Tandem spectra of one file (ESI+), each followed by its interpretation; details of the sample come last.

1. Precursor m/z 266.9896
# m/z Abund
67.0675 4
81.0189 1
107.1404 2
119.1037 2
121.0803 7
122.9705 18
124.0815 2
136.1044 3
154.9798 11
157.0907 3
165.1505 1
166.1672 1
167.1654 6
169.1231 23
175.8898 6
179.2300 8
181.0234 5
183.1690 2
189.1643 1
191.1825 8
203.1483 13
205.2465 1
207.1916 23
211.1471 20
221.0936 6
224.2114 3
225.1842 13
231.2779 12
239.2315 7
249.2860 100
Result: Reads as inorganic or metal-containing ion. A better scan would help confirm this. Estimated probability 0.78. RT 64.6 min.

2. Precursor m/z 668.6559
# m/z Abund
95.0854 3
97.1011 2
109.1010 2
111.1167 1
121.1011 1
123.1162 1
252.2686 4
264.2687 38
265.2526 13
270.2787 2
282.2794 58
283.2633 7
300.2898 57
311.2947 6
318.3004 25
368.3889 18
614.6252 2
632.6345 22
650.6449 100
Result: Probably Cer 42:0;O3, C42H85NO4, as [M+H]+. Estimated probability 0.72. RT 64.7 min.
Assigned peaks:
- 252.2686 = C17H34N+
- 264.2687 = C18H34N+
- 265.2526 = C18H33O+
- 282.2794 = C18H36NO+
- 283.2633 = C18H35O2+
- 300.2898 = C18H38NO2+
- 311.2947 = C20H39O2+
- 318.3004 = C18H40NO3+
- 368.3889 = C24H50NO+
- 632.6345 = C42H82NO2+ (2 H2O lost)
- 650.6449 = C42H84NO3+ (H2O lost)

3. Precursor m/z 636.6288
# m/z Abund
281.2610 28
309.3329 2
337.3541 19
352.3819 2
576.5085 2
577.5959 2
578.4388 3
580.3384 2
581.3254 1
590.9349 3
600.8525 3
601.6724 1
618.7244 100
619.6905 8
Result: Ion formula probably C41H82NO3+. Much of the strong signal is not assigned to this ion. RT 64.9 min.

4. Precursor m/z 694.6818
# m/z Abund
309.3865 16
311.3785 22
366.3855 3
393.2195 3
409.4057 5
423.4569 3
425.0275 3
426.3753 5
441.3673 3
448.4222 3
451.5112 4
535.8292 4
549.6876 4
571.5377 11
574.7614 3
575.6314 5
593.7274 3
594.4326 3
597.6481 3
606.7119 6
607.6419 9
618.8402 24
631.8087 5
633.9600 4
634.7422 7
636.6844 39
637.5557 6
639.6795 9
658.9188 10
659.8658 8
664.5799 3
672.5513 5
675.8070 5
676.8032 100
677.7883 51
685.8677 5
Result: Reads as inorganic or metal-containing ion. Estimated probability 0.65. RT 64.9 min.

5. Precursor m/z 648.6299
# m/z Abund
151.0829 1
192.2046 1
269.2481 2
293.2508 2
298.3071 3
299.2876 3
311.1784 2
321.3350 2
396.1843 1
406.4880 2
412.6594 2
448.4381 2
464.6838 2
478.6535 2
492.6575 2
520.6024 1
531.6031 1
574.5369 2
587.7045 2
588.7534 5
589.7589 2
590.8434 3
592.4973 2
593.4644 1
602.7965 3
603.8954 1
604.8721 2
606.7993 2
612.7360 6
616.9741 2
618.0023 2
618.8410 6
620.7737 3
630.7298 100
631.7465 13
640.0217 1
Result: Reads as inorganic or metal-containing ion. Estimated probability 0.65. RT 64.9 min.

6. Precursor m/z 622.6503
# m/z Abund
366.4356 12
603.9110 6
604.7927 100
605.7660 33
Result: The ion is C41H84NO2+. A better scan would help confirm this. RT 65.0 min.

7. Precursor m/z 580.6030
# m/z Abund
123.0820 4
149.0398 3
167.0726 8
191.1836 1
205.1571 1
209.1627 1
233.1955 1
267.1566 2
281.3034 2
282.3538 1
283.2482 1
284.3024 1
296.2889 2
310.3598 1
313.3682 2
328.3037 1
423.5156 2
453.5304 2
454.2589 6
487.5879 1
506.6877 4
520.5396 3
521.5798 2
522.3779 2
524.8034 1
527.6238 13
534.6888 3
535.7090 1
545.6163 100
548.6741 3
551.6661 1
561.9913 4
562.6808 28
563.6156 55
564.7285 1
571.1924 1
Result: Ion formula probably C38H78NO2+. A better scan would help confirm this. Much of the strong signal is not assigned to this ion. RT 65.0 min.

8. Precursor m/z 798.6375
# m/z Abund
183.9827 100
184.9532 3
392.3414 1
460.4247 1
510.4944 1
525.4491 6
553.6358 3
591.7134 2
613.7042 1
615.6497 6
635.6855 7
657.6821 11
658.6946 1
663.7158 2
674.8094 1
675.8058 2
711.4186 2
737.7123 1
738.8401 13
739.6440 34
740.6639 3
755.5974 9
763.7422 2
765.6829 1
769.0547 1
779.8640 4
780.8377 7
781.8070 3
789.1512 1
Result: Ion formula probably C46H89NO7P+. A better scan would help confirm this. Much of the strong signal is not assigned to this ion. RT 65.1 min.

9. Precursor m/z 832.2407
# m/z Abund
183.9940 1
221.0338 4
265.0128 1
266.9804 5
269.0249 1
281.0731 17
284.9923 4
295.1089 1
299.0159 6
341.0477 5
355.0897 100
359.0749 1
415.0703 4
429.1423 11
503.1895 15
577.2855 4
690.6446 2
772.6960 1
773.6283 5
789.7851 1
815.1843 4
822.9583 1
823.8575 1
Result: Reads as siloxane background ion. A better scan would help confirm this. Estimated probability 0.93. RT 65.1 min.

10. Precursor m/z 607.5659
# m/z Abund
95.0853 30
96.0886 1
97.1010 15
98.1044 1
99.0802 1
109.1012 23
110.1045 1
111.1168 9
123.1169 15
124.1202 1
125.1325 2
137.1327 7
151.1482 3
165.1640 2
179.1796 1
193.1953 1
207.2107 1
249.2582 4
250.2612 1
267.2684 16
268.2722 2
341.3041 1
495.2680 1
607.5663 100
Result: The ion is C39H75O4+. Estimated probability 1.00. RT 65.2 min.
Assigned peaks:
- 95.0853 = C7H11+
- 97.1010 = C7H13+
- 109.1012 = C8H13+
- 111.1168 = C8H15+
- 123.1169 = C9H15+
- 125.1325 = C9H17+
- 137.1327 = C10H17+
- 151.1482 = C11H19+
- 165.1640 = C12H21+
- 179.1796 = C13H23+
- 249.2582 = C18H33+
- 267.2684 = C18H35O+
- 607.5663 = C39H75O4+ precursor

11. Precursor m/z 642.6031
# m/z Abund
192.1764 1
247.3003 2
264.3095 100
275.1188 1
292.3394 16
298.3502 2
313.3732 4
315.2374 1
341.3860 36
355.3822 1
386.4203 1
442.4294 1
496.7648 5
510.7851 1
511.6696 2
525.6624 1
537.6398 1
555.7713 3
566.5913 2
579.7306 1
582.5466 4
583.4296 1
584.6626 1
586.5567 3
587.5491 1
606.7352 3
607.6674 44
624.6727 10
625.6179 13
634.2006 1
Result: Ion formula probably C39H80NO5+. Much of the strong signal is not assigned to this ion. RT 65.2 min.

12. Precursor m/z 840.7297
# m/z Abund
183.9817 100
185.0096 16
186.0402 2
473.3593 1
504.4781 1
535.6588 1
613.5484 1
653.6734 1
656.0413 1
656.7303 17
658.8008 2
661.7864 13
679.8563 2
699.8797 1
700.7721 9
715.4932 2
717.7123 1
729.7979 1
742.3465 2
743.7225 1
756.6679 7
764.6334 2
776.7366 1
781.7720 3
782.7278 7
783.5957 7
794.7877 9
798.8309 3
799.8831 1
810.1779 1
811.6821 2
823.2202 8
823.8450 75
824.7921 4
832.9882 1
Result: Ion formula probably C50H98NO8+. Much of the strong signal is not assigned to this ion. RT 65.4 min.

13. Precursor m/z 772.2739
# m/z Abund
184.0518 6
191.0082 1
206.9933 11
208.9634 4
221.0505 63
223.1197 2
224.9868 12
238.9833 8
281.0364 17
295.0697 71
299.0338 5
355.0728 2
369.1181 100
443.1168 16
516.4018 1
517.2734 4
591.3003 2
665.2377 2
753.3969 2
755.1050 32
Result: Reads as siloxane background ion. A better scan would help confirm this. Estimated probability 0.93. RT 65.4 min.

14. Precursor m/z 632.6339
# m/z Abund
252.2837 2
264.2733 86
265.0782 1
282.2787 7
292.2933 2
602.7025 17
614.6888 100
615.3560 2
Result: Reads as inorganic or metal-containing ion. A better scan would help confirm this. Estimated probability 0.78. RT 65.5 min.

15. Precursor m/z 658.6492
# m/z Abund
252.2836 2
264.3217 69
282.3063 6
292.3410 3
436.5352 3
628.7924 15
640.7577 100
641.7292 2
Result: The ion is C44H84NO2+. A better scan would help confirm this. Much of the strong signal is not assigned to this ion. RT 65.6 min.

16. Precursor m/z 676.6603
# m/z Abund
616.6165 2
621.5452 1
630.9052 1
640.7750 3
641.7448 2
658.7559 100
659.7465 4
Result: The ion is C44H86NO3+. A better scan would help confirm this. Much of the strong signal is not assigned to this ion. RT 65.6 min.

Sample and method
Source: Homo sapiens
Mass spectrometer: LTQ Orbitrap Velos
Run details: treatment: icMERS-CoV infection; material: primary lung fibroblasts; time: 12 h; method: lipidomics LC-MS/MS, positive mode, HSS T3, LTQ Orbitrap Velos
Project: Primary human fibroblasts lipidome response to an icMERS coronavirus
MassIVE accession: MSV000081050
